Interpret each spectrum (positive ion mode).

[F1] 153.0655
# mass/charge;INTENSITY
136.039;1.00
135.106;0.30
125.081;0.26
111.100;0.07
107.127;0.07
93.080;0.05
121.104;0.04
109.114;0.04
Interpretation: Tentatively N1-Methyl-4-pyridone-3-carboxamide, Cn1ccc(=O)c(C(N)=O)c1 or a related isomer (C7H8N2O2, [M+H]+). It comes off at 7.8 min.
Assigned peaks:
- 136.039 C7H6NO2+ (NH3 lost)
Candidates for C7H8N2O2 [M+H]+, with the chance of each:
- N1-Methyl-4-pyridone-3-carboxamide, Cn1ccc(=O)c(C(N)=O)c1: 44%
- something else: 56%

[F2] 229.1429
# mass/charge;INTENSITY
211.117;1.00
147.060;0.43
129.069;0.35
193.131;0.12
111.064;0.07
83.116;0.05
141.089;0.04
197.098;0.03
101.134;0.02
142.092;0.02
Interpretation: Ion formula C12H21O4+; adduct and structure open. A better scan would help confirm this. Much of the strong signal is not assigned to this ion. It comes off at 7.9 min.

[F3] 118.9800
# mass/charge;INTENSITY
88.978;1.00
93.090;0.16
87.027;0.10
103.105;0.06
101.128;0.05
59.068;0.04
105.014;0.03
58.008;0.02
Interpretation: Reads as inorganic or metal-containing ion. A better scan would help confirm this. It comes off at 8.2 min.

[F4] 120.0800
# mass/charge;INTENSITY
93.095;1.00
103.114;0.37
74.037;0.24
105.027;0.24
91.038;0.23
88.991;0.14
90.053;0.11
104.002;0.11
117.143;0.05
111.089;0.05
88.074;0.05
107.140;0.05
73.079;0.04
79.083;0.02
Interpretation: Best ion formula, uncertain: C8H10N+. A better scan would help confirm this. Much of the strong signal is not assigned to this ion. It comes off at 8.2 min.

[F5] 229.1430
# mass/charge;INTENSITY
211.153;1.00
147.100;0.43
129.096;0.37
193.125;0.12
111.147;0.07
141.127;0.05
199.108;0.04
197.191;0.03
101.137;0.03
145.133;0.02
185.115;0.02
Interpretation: Best ion formula, uncertain: C12H21O4+. A better scan would help confirm this. Much of the strong signal is not assigned to this ion. It comes off at 8.4 min.

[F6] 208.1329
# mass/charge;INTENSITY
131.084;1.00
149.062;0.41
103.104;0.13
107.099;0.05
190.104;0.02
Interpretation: Best ion formula, uncertain: C12H18NO2+. A better scan would help confirm this. It comes off at 8.5 min.
Assigned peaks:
- 131.084 C10H11+ (C2H7NO2 lost)

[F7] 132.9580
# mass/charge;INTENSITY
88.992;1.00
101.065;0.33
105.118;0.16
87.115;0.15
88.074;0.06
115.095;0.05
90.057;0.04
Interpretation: Reads as inorganic or metal-containing ion. A better scan would help confirm this. It comes off at 8.6 min.

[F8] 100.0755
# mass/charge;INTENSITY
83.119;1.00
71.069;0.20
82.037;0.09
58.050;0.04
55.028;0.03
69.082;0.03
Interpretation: Best ion formula, uncertain: C5H10NO+. Much of the strong signal is not assigned to this ion. It comes off at 8.6 min.

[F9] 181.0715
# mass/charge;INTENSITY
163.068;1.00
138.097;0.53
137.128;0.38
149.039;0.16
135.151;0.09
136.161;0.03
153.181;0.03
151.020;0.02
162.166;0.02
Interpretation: Best ion formula, uncertain: C7H9N4O2+. A better scan would help confirm this. Much of the strong signal is not assigned to this ion. It comes off at 8.6 min.

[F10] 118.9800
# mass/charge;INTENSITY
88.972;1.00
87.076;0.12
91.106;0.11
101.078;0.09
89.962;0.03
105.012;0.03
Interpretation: Reads as inorganic or metal-containing ion. A better scan would help confirm this. It comes off at 8.6 min.

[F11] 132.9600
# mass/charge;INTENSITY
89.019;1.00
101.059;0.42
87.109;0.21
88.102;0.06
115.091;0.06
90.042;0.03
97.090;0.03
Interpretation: Reads as inorganic or metal-containing ion. A better scan would help confirm this. It comes off at 8.8 min.

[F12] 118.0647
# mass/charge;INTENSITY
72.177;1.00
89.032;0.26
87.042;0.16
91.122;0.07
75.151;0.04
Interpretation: Best ion formula, uncertain: C8H8N+. A better scan would help confirm this. Much of the strong signal is not assigned to this ion. It comes off at 8.9 min.

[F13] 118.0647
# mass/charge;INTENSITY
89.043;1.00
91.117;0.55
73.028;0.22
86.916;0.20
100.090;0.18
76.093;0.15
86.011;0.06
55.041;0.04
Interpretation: Best ion formula, uncertain: C8H8N+. A better scan would help confirm this. Much of the strong signal is not assigned to this ion. It comes off at 8.9 min.

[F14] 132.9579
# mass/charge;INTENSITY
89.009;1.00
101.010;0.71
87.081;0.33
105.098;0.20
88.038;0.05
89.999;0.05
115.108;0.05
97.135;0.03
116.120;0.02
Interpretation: Reads as inorganic or metal-containing ion. A better scan would help confirm this. It comes off at 9.0 min.

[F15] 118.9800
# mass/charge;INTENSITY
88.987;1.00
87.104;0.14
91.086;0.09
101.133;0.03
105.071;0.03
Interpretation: Reads as inorganic or metal-containing ion. A better scan would help confirm this. It comes off at 9.1 min.

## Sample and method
Species: Homo sapiens
Mass spectrometer: LTQ Orbitrap Velos (Thermo Scientific)
Sample: material: maternal plasma
Study: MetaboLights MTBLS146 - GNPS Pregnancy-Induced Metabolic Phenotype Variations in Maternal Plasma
Keywords: Homo sapiens
